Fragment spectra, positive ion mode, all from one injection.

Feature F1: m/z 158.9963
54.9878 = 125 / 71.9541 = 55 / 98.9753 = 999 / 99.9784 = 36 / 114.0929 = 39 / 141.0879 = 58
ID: Likely inorganic or metal-containing ion. Confidence 0.80. Elutes at 8 s.

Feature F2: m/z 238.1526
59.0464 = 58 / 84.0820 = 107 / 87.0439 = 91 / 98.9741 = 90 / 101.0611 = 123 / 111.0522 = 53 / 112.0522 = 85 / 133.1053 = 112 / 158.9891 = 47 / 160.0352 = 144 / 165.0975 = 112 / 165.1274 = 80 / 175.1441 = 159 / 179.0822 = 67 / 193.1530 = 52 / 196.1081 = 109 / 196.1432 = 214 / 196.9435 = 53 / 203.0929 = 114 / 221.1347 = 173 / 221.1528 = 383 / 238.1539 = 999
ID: Mass differences fit C2H2O to 196.1432. Small ions: 87.0439 C4H7O2+. Elutes at 9 s.

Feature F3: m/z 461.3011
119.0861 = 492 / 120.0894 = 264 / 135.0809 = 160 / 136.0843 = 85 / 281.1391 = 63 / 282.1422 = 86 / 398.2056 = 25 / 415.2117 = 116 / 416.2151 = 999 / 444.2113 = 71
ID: Ion formula probably C26H41N2O5+. The call may need more than this one scan. Elutes at 45 s.

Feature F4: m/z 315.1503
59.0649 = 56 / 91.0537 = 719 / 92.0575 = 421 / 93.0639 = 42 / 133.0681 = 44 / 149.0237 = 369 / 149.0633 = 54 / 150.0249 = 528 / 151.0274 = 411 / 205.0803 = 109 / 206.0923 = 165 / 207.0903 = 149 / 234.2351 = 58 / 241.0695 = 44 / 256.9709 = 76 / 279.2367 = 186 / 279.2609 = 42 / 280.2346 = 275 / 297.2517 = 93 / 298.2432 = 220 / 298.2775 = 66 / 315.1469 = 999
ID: Ion formula probably C19H21O4+. What was isolated is the M+2 isotope of that ion. Elutes at 64 s.

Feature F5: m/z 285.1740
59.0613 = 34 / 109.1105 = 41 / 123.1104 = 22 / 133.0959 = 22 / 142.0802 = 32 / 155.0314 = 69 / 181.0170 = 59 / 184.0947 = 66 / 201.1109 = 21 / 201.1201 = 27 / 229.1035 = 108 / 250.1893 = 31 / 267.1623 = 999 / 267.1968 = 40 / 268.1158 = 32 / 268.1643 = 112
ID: Mass differences fit H2O to 267.1623. Tentative formulas, best first: C14H26N2O2P+ (score 0.08, explains 31%). Elutes at 90 s.

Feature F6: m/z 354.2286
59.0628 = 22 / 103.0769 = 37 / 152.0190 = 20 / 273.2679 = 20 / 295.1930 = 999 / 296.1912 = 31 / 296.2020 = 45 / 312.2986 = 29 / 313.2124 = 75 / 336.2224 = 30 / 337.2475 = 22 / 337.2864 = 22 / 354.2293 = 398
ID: No confident match or formula. Elutes at 135 s.

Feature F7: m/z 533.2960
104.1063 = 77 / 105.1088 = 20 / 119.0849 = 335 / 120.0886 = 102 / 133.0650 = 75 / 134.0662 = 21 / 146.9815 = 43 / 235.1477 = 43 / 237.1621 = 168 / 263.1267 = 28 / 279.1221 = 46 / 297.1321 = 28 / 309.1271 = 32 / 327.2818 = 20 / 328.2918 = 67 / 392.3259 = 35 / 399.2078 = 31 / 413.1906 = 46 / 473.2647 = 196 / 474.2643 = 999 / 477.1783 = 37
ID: Small ions: 119.0849 C9H11+, 104.1063 C5H14NO+. Elutes at 137 s.

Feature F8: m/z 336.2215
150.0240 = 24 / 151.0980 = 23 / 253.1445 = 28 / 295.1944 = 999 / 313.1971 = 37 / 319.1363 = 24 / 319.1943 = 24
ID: Tentative formulas, best first: C16H34NO4S+ (score 0.33, explains 58%). Elutes at 140 s.

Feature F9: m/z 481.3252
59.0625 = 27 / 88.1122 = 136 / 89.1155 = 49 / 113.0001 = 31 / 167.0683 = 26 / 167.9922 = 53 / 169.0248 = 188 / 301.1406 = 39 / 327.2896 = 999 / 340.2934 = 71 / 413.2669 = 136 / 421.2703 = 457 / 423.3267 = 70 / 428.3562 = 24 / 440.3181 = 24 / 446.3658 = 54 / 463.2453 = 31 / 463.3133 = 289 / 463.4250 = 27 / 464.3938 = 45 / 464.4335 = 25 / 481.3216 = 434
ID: Mass differences fit H2O to 463.3133. Tentative formulas, best first: C26H45N2O6+ (score 0.81, explains 62%). The first would be C26H44N2O6 as [M+H]+. Under C26H45N2O6+: peaks explained: 463.3133 C26H43N2O5+, 421.2703 C23H37N2O5+, 327.2896 C20H39O3+, 169.0248 C6H5N2O4+. Elutes at 227 s.

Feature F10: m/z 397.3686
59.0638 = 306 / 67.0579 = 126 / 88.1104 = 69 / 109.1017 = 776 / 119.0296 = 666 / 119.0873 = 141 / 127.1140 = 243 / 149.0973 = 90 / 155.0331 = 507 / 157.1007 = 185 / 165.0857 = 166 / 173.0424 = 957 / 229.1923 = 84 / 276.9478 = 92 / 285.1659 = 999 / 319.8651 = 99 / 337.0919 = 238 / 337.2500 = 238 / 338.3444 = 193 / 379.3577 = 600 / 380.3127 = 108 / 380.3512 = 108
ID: Mass differences fit H2O to 379.3577. Small ions: 157.1007 C12H13+, 109.1017 C8H13+. Elutes at 248 s.

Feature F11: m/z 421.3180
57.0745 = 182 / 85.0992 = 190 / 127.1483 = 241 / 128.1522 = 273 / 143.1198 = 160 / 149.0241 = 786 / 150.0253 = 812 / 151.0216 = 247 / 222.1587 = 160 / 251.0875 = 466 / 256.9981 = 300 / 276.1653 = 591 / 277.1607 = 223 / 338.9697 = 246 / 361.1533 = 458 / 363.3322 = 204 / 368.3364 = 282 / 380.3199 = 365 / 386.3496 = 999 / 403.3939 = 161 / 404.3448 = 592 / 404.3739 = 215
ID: Small ions: 127.1483 C9H19+. Elutes at 293 s.

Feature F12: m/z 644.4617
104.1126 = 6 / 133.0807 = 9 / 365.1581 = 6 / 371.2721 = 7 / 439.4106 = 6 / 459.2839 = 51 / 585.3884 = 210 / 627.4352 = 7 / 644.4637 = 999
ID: Mass differences fit C3H9N to 585.3884. Tentative formulas, best first: C35H67NO7P+ (score 0.52, explains 86%). The first would be C35H66NO7P as [M+H]+. Under C35H67NO7P+: assigned ions: 585.3884 C32H58O7P+, 459.2839 C24H44O6P+. Elutes at 346 s.

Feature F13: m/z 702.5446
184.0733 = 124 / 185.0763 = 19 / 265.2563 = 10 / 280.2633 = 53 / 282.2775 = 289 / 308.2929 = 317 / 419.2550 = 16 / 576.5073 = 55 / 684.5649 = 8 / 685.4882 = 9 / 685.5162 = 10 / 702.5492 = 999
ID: Tentative formulas, best first: C39H77NO7P+ (score 0.47, explains 82%); C46H72NO4+ (score 0.29, explains 79%). Elutes at 347 s.

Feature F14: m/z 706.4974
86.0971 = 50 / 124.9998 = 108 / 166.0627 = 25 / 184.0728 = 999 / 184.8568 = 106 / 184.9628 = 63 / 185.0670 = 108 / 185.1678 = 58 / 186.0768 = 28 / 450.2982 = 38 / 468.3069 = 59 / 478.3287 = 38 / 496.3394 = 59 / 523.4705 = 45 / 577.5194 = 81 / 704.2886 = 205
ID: Tentative formulas, best first: C37H73NO9P+ (score 0.15, explains 80%). Elutes at 365 s.

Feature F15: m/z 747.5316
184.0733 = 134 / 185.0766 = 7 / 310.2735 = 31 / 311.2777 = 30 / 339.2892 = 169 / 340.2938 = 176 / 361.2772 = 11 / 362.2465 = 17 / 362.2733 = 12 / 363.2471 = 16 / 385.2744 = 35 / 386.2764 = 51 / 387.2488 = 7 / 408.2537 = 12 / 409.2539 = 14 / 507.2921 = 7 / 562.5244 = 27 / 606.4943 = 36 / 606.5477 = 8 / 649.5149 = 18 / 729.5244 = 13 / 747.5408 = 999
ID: Ion formula probably C40H77NO9P+. What was isolated is the M+1 isotope of that ion. Confidence 0.56. Elutes at 365 s.

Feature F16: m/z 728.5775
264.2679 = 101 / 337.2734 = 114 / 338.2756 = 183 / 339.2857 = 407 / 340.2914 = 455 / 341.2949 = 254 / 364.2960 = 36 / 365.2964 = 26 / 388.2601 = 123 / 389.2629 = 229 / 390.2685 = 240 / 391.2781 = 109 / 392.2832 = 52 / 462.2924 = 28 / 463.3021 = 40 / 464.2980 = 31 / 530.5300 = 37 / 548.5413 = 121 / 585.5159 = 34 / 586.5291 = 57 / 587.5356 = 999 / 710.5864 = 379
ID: Ion formula probably C43H79NNaO6+. This ion alone may not settle the call. Confidence 0.64. Elutes at 420 s.

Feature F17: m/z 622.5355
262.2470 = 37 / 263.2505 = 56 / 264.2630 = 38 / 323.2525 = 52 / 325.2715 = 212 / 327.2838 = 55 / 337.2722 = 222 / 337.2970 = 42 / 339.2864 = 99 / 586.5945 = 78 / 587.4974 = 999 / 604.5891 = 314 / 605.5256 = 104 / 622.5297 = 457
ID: Mass differences fit H2O + NH3 to 587.4974. Ion formula probably C38H72NO5+. A better scan would help confirm this. Elutes at 450 s.

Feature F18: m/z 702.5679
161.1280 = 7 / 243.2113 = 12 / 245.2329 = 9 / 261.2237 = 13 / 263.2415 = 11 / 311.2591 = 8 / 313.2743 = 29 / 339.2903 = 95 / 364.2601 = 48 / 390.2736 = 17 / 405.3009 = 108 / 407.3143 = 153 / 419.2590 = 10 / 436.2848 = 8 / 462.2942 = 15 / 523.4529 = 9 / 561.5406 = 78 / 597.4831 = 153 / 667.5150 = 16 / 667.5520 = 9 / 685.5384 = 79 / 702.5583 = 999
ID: Mass differences fit NH3 to 685.5384. Tentative formulas, best first: C43H76NO6+ (score 0.60, explains 89%). The first would be C43H72O6 as [M+NH4]+. Under C43H76NO6+: assigned ions: 597.4831 C39H65O4+, 407.3143 C25H43O4+, 405.3009 C25H41O4+. Elutes at 478 s.

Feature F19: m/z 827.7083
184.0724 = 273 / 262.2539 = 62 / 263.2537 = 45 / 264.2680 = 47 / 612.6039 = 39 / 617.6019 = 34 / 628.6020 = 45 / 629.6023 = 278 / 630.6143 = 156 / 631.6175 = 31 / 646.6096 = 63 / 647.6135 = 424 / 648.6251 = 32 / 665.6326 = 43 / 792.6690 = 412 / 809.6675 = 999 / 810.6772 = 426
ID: Mass differences fit NH3 to 810.6772, H2O + NH3 to 792.6690. Tentatively the lipid HexCer 42:2;O2 (C48H91NO8, [M+NH4]+). This ion alone may not settle the call. Confidence 0.52. Elutes at 479 s.

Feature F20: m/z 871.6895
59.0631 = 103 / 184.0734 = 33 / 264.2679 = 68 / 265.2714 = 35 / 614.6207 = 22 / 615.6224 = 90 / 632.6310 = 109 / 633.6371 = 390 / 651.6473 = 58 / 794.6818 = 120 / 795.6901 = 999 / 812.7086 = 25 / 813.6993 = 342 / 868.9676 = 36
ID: Ion formula probably C49H96N2O8P+. This ion alone may not settle the call. Elutes at 504 s.

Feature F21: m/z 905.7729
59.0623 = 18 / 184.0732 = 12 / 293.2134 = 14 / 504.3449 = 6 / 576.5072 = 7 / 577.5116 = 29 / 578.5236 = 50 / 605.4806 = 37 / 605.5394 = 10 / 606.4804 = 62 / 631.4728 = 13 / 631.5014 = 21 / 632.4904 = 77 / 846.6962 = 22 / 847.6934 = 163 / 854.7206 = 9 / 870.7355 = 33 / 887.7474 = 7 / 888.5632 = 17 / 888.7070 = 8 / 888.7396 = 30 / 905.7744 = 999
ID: Mass differences fit H2O + NH3 to 870.7355, C3H9N to 846.6962. Elutes at 542 s.

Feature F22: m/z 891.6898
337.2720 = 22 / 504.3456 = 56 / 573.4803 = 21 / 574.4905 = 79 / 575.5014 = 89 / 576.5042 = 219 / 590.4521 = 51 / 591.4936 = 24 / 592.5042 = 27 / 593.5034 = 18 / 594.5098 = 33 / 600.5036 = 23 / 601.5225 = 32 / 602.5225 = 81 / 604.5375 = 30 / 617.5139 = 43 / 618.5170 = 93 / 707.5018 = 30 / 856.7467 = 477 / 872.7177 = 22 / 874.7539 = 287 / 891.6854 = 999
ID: Ion formula probably C52H96N2O7P+. This ion alone may not settle the call. Elutes at 546 s.

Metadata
Organism: Mus musculus
Run details: treatment: high-fat diet plus streptozotocin; strain: C57BL/6; material: sciatic nerve; time: 24 weeks of age
Title: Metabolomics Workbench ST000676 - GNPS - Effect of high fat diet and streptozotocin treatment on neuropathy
